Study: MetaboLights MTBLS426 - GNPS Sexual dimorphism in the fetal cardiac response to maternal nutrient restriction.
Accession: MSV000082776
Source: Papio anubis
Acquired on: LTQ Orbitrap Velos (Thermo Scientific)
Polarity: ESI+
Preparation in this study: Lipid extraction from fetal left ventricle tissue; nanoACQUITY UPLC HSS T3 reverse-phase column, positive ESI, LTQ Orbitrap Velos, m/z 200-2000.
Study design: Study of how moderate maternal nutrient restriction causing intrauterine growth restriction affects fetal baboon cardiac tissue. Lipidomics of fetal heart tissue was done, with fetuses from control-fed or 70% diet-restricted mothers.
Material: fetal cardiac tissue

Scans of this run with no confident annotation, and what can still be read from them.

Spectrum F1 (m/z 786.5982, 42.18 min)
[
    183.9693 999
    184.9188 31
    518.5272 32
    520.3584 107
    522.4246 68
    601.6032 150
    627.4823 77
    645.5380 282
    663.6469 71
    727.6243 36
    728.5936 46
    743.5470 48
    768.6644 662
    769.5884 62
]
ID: Best ion formula, uncertain: C44H85NO8P+. Some main peaks are unassigned, so the spectrum may be mixed.

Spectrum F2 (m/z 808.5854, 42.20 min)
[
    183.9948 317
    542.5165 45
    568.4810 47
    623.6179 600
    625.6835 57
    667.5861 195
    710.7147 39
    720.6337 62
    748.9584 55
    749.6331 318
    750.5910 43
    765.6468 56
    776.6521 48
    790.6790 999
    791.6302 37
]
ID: Best ion formula, uncertain: C44H84NNaO8P+. This ion alone may not settle the call. Some main peaks are unassigned, so the spectrum may be mixed.

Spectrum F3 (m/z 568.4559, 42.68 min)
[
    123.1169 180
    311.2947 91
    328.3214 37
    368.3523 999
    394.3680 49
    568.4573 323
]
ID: Likely formula C33H61NO6 ([M+H]+, ion C33H62NO6+). (p = 0.83).
Peaks:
- 568.4573 C33H62NO6+ precursor
- 394.3680 C25H48NO2+
- 368.3523 C23H46NO2+
- 311.2947 C20H39O2+
- 123.1169 C9H15+
Structure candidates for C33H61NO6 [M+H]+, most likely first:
- 21% CCCCCCCCCCCCCCCCCC(=O)OCCN1C(C)(C)CC(OC(=O)CCC(=O)O)CC1(C)C (in silico)
- 79% not listed
